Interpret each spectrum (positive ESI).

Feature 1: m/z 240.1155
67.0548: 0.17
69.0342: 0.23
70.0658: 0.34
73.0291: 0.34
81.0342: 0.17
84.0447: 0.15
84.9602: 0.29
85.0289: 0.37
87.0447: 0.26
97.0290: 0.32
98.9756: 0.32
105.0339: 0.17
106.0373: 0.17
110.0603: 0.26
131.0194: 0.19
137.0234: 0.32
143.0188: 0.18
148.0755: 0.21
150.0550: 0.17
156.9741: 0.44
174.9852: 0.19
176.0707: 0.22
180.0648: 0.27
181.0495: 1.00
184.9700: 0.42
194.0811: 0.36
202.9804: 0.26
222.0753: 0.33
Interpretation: Reads as metal adduct ion. This scan alone may not settle the call. RT 18 s.

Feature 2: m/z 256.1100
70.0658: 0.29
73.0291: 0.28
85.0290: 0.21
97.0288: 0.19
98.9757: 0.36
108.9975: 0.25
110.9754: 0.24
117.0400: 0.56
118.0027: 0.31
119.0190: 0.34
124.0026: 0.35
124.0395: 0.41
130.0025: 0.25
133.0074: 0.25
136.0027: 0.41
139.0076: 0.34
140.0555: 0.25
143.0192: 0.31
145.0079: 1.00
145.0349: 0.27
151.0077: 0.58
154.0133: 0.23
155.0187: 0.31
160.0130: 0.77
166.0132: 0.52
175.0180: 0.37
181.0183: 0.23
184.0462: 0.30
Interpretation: Reads as inorganic or metal-containing ion. This scan alone may not settle the call. RT 15 s.

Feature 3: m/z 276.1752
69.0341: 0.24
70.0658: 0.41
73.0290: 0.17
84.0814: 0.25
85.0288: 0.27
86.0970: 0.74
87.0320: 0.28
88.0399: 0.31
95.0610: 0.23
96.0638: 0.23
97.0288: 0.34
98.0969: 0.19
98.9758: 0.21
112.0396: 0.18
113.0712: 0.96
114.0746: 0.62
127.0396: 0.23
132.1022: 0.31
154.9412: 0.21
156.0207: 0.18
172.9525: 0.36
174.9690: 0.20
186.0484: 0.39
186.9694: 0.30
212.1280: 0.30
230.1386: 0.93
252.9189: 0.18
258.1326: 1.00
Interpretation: Reads as inorganic or metal-containing ion. This scan alone may not settle the call. RT 19 s.

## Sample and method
Source given for the study: chemicals
Acquired on: Q Exactive Plus
Study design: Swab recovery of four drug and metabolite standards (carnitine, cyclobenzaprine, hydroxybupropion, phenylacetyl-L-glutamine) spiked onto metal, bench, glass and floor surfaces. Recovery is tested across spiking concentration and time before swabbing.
Sample: material: cyclobenzaprine; time: 10080 min; setting: Metal surface; dose: 0.00001 uM
Study: Swabbing Project Massive Documents data
